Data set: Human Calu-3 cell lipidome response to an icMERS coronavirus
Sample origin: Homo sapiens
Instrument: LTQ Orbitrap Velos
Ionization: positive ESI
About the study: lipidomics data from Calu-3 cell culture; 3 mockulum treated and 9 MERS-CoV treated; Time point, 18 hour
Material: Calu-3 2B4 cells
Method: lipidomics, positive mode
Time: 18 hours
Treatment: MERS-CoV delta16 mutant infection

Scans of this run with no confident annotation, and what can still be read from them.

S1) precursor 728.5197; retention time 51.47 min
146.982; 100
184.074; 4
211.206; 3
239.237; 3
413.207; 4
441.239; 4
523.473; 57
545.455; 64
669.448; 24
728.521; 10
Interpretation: C38H76NNaO8P+; most likely C38H76NO8P as [M+Na]+. No structure assigned. Confidence 0.90.
Assigned peaks: 146.982: C2H5NaO4P+; 441.239: C21H39NaO6P+; 523.473: C33H63O4+; 669.448: C35H67NaO8P+ (loss of C3H9N); 728.521: C38H76NNaO8P+ precursor

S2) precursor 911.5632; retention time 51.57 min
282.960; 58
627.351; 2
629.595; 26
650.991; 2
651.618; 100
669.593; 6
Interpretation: Ion formula probably C47H85NaO13P+. This scan alone may not settle the call.

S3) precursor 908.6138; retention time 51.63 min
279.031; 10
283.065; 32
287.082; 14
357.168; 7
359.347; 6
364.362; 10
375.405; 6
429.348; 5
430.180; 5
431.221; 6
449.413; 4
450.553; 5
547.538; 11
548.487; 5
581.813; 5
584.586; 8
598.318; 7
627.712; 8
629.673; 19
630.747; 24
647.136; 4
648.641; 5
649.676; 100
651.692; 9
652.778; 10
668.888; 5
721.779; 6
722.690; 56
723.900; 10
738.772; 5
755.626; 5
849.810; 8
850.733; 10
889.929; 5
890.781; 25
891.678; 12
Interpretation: Ion formula probably C47H89NO13P+. The selected precursor is its M+2 isotope peak.
